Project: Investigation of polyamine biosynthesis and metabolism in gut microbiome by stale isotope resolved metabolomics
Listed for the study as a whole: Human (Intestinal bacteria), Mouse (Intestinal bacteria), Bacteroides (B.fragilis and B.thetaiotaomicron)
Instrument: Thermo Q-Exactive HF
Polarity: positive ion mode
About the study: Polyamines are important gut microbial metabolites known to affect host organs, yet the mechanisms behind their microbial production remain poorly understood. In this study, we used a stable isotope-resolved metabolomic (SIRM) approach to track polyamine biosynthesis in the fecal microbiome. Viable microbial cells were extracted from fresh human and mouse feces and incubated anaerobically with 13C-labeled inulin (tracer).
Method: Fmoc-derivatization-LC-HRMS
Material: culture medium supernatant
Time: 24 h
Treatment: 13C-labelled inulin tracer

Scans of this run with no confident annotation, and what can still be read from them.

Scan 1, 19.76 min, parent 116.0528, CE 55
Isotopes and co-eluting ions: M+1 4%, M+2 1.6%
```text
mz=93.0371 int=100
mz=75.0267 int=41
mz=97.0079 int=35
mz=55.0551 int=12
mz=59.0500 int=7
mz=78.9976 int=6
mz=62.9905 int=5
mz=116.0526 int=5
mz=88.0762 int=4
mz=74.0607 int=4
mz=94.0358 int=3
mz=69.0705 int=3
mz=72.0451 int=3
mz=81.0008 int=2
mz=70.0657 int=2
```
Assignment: Tentative composition C5H10NS+. Some main peaks are unassigned, so the spectrum may be mixed.

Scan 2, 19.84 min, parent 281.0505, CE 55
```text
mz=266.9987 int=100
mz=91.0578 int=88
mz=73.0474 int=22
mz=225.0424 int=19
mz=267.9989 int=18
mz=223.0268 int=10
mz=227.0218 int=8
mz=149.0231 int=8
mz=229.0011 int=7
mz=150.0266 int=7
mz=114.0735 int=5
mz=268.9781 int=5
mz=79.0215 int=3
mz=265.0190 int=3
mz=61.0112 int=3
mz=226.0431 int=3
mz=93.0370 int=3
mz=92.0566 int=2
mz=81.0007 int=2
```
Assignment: Likely siloxane background ion.

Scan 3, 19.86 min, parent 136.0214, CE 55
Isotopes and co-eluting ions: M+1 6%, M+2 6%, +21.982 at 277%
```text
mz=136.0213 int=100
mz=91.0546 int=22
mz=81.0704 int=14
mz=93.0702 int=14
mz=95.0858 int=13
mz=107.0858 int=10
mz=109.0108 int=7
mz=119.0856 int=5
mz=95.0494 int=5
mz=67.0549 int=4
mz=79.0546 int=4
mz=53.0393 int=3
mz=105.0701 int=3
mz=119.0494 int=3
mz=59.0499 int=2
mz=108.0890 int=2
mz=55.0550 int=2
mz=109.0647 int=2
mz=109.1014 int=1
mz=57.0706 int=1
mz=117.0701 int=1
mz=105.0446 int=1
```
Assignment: Neutral losses: HCN to 109.0108. Tentative composition C7H6NS+.

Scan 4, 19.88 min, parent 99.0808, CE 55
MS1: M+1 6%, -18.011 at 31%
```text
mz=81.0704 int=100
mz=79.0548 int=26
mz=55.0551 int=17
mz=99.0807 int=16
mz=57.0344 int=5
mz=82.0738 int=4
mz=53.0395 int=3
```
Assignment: Neutral losses: H2O to 81.0704. C6H11O+; most likely C6H10O as [M+H]+. No structure assigned.
Chance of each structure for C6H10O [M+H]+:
Cyclohexanone, O=C1CCCCC1 (0.25)
3-methylcyclopentanone, CC1CCC(=O)C1 (0.08)
4-hexen-3-one, CC=CC(=O)CC (0.07)
none of these (0.60)

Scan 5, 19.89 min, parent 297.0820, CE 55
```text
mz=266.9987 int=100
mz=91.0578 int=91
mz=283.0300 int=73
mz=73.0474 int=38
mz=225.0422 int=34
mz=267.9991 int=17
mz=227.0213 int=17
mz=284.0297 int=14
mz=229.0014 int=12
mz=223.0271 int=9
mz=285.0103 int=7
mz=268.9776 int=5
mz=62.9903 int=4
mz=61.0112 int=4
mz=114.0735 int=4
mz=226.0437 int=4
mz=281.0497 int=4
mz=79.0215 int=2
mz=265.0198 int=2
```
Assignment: Likely siloxane background ion.

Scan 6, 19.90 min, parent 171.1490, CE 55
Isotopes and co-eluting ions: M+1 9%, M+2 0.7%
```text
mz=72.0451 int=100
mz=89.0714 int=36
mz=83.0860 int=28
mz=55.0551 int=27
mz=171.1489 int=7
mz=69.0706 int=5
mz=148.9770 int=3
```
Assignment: C9H19N2O+; most likely C9H18N2O as [M+H]+. No structure assigned.
Chance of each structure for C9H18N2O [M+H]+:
3-Cyclohexyl-1,1-dimethylurea, CN(C)C(=O)NC1CCCCC1 (0.27)
none of these (0.73)

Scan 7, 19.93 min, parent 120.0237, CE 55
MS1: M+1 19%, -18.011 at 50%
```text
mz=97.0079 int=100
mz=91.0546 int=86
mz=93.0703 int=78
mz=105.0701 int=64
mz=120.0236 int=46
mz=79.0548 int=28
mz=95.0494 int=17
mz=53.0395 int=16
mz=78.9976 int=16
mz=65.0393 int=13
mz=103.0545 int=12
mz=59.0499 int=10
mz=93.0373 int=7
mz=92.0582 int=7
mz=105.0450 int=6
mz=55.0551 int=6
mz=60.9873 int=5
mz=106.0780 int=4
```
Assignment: No formula scored well. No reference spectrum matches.

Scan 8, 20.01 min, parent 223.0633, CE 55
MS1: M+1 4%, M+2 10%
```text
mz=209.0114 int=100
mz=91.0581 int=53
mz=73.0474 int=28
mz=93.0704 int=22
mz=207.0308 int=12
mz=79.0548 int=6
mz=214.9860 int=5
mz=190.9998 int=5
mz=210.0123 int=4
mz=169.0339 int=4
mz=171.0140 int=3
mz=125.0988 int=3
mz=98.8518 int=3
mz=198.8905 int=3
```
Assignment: By mass alone: 93.0704 C7H9+, 79.0548 C6H7+. No formula scored well. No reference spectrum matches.

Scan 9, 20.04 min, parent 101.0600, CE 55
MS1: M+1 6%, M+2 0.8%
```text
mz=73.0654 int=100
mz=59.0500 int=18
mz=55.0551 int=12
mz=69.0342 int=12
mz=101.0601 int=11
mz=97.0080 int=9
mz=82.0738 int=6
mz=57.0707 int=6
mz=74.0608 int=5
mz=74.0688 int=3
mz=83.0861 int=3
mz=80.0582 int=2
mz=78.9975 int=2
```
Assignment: Neutral losses: CO to 73.0654, CH4O to 69.0342, C2H2O to 59.0500, CH2O2 to 55.0551. Tentative composition C5H9O2+.
Chance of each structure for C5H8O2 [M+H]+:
Acetylacetone, CC(=O)CC(C)=O (0.28)
none of these (0.72)

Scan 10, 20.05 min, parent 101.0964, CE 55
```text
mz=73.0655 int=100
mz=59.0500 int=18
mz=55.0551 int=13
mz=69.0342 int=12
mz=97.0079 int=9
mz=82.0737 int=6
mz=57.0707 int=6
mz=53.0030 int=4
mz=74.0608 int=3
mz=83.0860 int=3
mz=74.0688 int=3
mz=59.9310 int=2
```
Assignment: Neutral losses: C2H4 to 73.0655. Tentative composition C6H13O+. The spectrum may be mixed.
Chance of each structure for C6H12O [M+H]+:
2-ethyl-2-methylcyclopropan-1-ol, CCC1(C)CC1O (0.09)
2-Methylpentanal, CCCC(C)C=O (0.08)
2-Hexanone, CCCCC(C)=O (0.07)
1-ethoxy-2-methylcyclopropane, CCOC1CC1C (0.05)
none of these (0.71)

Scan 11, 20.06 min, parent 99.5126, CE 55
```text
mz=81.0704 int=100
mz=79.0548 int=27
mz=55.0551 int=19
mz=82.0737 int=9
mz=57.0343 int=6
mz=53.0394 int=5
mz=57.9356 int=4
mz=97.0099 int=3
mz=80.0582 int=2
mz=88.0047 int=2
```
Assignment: No formula scored well. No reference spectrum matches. The spectrum may be mixed.

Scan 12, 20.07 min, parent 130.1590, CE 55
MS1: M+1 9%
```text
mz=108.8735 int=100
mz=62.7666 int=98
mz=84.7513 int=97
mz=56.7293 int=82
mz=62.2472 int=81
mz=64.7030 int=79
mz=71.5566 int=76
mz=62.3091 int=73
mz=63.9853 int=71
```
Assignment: Composition C8H20N+; not identified further. A better scan would help confirm this. Some main peaks are unassigned, so the spectrum may be mixed.

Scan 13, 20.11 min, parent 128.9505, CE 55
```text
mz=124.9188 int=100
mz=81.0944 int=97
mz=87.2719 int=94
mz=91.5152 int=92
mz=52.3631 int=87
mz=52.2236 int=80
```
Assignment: Likely iron adduct ion: FeC2H3NO2+. A better scan would help confirm this.

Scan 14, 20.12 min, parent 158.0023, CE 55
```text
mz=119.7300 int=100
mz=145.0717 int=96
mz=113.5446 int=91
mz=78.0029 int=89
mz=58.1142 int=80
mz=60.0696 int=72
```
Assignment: Likely inorganic or metal-containing ion. A better scan would help confirm this.

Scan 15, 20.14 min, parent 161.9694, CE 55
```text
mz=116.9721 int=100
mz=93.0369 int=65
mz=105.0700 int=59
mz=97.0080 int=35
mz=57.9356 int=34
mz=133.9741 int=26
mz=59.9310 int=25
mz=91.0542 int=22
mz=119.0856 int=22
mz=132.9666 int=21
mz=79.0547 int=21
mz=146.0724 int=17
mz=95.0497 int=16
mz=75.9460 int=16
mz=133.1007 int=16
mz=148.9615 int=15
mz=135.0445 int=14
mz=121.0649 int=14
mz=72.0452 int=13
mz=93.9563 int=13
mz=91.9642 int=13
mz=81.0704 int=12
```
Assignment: Neutral losses: CO to 133.9741. No formula scored well. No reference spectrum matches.

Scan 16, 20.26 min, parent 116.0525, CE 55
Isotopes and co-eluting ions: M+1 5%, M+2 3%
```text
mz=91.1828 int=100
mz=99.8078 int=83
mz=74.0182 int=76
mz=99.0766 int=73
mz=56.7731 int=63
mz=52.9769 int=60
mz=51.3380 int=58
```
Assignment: Likely aluminium adduct ion: AlC3H9N2O+. A better scan would help confirm this.

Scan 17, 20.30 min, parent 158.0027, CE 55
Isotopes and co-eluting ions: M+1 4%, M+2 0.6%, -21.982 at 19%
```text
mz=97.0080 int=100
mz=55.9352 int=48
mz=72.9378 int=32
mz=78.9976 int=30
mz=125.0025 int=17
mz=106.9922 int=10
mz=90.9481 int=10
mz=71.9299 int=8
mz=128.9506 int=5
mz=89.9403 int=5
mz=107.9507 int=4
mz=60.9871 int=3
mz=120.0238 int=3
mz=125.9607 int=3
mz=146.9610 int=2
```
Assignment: Likely inorganic or metal-containing ion. A better scan would help confirm this.

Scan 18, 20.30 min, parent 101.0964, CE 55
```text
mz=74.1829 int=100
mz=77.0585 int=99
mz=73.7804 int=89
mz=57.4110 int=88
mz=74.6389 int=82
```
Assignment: Tentative composition C6H13O+. A better scan would help confirm this. Some main peaks are unassigned, so the spectrum may be mixed. The spectrum may be mixed.

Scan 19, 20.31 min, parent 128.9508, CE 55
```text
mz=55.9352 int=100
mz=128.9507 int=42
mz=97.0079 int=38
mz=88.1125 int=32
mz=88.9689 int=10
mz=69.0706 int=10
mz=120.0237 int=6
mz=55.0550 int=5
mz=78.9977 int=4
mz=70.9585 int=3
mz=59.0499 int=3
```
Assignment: Likely iron adduct ion: FeC2H3NO2+.

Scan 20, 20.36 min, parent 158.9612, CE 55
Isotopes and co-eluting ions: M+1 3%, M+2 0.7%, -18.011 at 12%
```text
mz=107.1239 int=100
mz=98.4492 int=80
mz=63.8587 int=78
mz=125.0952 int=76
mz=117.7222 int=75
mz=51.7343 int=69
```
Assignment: Likely inorganic or metal-containing ion. A better scan would help confirm this.

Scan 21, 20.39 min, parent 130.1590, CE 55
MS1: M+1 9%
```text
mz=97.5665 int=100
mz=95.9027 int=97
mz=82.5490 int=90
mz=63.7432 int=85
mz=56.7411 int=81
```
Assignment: Composition C8H20N+; not identified further. A better scan would help confirm this. Some main peaks are unassigned, so the spectrum may be mixed.

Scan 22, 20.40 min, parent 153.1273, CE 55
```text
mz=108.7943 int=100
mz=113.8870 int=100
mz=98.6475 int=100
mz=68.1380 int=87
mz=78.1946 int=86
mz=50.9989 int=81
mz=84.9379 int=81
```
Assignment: C10H17O+; most likely C10H16O as [M+H]+. No structure assigned. Some main peaks are unassigned, so the spectrum may be mixed.
